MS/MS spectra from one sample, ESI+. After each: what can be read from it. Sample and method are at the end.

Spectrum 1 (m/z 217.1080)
(111.0440,8) [C6H7O2+]; (155.0708,27) [C8H11O3+ (loss of C2H6O2)]; (173.0816,21) [C8H13O4+ (loss of C2H4O)]; (199.0968,4) [C10H15O4+ (loss of H2O)]; (217.1073,100) [precursor].
Result: Best ion formula, uncertain: C10H17O5+. The call may need more than this one scan. (p = 0.67). Retention time: 82 s.
Structure candidates, most likely first: bis(2-hydroxyethyl) hexanedioate, O=C(CCCCC(=O)OCCO)OCCO as [M+H-H2O]+: 0.09 | Lactone G (AA-DEG), O=C1CCCCC(=O)OCCOCCO1 as [M+H]+: 0.09 | 6-[2-(2-hydroxyethoxy)ethoxy]-6-oxohexanoic acid, O=C(O)CCCCC(=O)OCCOCCO as [M+H-H2O]+: 0.06 | not listed: 0.76

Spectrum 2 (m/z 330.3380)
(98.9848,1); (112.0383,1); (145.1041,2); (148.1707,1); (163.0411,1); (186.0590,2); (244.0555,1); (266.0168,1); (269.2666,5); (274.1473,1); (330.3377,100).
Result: Best ion formula, uncertain: C20H44NO2+. Retention time: 89 s.

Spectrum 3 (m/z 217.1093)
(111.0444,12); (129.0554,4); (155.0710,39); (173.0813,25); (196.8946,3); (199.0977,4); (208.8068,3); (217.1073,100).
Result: Mass differences fit H2O to 199.0977. Small ions: 155.0710 C8H11O3+, 129.0554 C6H9O3+, 111.0444 C6H7O2+. Retention time: 93 s.

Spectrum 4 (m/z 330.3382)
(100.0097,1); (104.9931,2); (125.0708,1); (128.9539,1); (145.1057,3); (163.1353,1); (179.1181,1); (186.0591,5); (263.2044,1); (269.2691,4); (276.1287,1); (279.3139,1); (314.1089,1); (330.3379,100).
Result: Best ion formula, uncertain: C20H44NO2+. A better scan would help confirm this. Retention time: 78 s.

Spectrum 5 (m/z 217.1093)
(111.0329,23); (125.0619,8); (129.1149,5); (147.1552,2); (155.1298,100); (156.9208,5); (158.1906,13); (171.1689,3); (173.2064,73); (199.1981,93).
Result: Small ions: 155.1298 C7H15N4+. Retention time: 94 s.

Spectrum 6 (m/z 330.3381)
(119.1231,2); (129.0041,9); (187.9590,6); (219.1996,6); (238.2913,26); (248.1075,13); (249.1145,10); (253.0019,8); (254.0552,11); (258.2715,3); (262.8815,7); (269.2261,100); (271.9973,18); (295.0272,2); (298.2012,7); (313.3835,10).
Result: Best ion formula, uncertain: C20H44NO2+. Much of the strong signal is not assigned to this ion. Retention time: 68 s.

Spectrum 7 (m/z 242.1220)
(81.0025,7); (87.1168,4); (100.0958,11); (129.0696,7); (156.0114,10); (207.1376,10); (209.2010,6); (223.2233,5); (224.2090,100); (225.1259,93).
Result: Best ion formula, uncertain: C12H20NO2S+. A better scan would help confirm this. Much of the strong signal is not assigned to this ion. Retention time: 91 s.

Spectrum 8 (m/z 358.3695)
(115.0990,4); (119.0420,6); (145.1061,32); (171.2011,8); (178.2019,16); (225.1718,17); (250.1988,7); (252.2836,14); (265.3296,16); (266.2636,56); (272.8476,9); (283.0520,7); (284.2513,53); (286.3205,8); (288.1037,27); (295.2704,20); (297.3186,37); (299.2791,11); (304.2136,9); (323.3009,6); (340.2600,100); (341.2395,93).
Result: Best ion formula, uncertain: C22H48NO2+. Much of the strong signal is not assigned to this ion. Retention time: 70 s.

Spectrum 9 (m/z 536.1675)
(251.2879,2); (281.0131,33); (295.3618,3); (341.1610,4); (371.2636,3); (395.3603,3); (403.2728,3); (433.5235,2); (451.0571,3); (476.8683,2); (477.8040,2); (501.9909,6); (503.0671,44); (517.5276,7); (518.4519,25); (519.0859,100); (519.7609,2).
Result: Likely siloxane background ion. A better scan would help confirm this. (p = 0.93). Retention time: 86 s.

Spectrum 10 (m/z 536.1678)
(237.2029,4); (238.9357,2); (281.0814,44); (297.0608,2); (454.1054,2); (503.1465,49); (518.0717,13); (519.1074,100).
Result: Likely siloxane background ion. A better scan would help confirm this. (p = 0.93). Retention time: 75 s.

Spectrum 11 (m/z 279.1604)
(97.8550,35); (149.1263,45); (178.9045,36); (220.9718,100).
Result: Best ion formula, uncertain: C16H23O4+. A better scan would help confirm this. Retention time: 92 s.

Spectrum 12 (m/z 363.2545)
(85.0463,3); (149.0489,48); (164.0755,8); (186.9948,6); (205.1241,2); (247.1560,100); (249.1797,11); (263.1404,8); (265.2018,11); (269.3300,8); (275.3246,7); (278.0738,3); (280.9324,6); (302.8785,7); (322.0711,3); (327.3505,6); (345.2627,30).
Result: Best ion formula, uncertain: C22H35O4+. A better scan would help confirm this. Much of the strong signal is not assigned to this ion. Retention time: 73 s.

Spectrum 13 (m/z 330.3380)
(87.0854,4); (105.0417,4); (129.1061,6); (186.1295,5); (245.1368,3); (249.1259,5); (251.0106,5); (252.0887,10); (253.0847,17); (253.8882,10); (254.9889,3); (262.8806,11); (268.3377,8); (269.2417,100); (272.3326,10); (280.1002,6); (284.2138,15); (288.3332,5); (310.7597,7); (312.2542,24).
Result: Best ion formula, uncertain: C20H44NO2+. Much of the strong signal is not assigned to this ion. Retention time: 100 s.

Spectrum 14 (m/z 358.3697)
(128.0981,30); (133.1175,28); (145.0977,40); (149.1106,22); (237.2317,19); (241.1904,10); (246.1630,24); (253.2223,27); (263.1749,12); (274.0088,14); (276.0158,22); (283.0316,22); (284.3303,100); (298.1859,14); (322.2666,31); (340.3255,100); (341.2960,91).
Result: The ion is C22H48NO2+. A better scan would help confirm this. Much of the strong signal is not assigned to this ion. Retention time: 81 s.

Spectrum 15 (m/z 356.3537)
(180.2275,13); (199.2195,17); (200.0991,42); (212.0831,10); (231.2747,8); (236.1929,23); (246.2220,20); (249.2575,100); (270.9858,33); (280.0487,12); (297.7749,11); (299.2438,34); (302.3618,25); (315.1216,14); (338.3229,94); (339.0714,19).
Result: Best ion formula, uncertain: C22H46NO2+. Much of the strong signal is not assigned to this ion. Retention time: 88 s.

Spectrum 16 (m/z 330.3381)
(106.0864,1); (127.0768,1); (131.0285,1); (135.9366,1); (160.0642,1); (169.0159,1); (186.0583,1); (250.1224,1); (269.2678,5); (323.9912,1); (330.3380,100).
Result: Best ion formula, uncertain: C20H44NO2+. Retention time: 68 s.

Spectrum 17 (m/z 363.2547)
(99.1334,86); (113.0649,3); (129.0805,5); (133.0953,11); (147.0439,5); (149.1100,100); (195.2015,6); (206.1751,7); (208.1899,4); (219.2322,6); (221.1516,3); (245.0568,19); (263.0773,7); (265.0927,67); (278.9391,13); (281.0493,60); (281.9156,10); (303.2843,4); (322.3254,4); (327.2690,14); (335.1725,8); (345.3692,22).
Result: The ion is C22H35O4+. A better scan would help confirm this. Much of the strong signal is not assigned to this ion. Retention time: 97 s.

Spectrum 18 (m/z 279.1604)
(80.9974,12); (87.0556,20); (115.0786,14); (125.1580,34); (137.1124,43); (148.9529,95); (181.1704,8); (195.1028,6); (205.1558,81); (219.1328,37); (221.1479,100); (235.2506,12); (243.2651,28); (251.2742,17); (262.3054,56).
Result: Best ion formula, uncertain: C16H23O4+. A better scan would help confirm this. Much of the strong signal is not assigned to this ion. Retention time: 92 s.

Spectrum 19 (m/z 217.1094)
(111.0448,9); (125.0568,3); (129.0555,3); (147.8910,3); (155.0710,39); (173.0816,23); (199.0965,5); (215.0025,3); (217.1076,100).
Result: Small ions: 173.0816 C8H13O4+, 155.0710 C8H11O3+, 129.0555 C6H9O3+, 111.0448 C6H7O2+. Retention time: 104 s.

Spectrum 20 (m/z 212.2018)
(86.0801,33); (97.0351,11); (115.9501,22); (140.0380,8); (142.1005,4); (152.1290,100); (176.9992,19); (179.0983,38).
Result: Best ion formula, uncertain: C13H26NO+. Much of the strong signal is not assigned to this ion. Retention time: 83 s.

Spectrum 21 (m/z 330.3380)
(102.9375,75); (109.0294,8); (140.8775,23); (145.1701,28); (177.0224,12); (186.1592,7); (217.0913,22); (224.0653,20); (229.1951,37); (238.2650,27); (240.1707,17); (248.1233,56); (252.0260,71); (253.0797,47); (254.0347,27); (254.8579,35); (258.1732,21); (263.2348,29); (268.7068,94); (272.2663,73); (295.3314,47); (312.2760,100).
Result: Best ion formula, uncertain: C20H44NO2+. Much of the strong signal is not assigned to this ion. Retention time: 89 s.

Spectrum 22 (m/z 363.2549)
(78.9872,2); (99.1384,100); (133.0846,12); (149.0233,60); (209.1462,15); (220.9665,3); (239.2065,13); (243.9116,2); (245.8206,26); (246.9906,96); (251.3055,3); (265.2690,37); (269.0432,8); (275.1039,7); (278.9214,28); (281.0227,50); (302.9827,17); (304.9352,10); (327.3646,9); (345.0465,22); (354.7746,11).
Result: The ion is C22H35O4+. A better scan would help confirm this. Much of the strong signal is not assigned to this ion. Retention time: 107 s.

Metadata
Sample origin: Homo sapiens
Mass spectrometer: LTQ Orbitrap Velos
Strain: HEK293T
Material: cells
Time: 48 h
Treatment: viral protein NSP10 plasmid
Project: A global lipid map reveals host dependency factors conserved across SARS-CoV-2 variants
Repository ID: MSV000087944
